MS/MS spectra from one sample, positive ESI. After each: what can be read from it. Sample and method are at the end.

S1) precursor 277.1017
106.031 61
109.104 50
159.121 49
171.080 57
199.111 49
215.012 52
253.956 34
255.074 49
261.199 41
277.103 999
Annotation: Ion formula C13H18NaO5+; adduct and structure open. Another ion of the same compound would help confirm this. It comes off at 207 s.

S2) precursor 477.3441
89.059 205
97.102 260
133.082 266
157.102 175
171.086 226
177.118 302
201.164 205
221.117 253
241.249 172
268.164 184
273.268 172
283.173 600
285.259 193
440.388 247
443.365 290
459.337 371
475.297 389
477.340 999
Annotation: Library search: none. No formula scored well. Precursor loses H2O to 459.337. Low-mass fragments fit 97.102 C7H13+, 89.059 C4H9O2+. It comes off at 438 s.

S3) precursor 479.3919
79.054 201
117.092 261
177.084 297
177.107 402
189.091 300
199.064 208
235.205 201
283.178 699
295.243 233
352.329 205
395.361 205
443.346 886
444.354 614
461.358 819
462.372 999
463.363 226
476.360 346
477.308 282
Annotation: Tentative composition C26H55O7+. Another ion of the same compound would help confirm this. It comes off at 439 s.

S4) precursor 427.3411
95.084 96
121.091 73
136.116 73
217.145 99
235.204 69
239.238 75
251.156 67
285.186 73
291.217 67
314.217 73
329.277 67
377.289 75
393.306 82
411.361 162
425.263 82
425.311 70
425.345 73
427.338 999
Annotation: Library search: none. No formula scored well. It comes off at 432 s.

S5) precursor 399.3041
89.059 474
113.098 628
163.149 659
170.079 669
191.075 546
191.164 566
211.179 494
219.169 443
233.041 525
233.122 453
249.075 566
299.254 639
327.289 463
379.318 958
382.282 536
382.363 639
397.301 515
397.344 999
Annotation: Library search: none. No formula scored well. Low-mass fragments fit 163.149 C12H19+, 113.098 C7H13O+, 89.059 C4H9O2+. It comes off at 432 s.

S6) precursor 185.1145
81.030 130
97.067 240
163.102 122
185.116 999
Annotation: Ion formula C10H17O3+; adduct and structure open. This scan alone may not settle the call. It comes off at 175 s.

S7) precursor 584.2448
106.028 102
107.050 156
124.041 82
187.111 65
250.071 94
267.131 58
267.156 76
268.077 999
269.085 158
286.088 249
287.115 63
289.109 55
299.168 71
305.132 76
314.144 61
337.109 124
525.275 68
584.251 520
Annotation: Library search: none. Formula candidates: C29H39NNaO10+ (score 0.12, explains 96%). It comes off at 207 s.

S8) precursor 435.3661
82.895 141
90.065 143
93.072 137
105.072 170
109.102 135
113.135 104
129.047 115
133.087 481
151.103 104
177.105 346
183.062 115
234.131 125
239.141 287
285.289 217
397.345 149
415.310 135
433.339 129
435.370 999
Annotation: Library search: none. No formula scored well. Low-mass fragments fit 109.102 C8H13+, 93.072 C7H9+. It comes off at 440 s.

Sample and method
Species: Homo sapiens
Mass spectrometer: maXis
Sample: extract: 80% methanol; method: reverse phase C18, positive ESI, maXis II; material: skin swab; treatment: decomposition of donor body outdoors; clinical group: deceased
Dataset: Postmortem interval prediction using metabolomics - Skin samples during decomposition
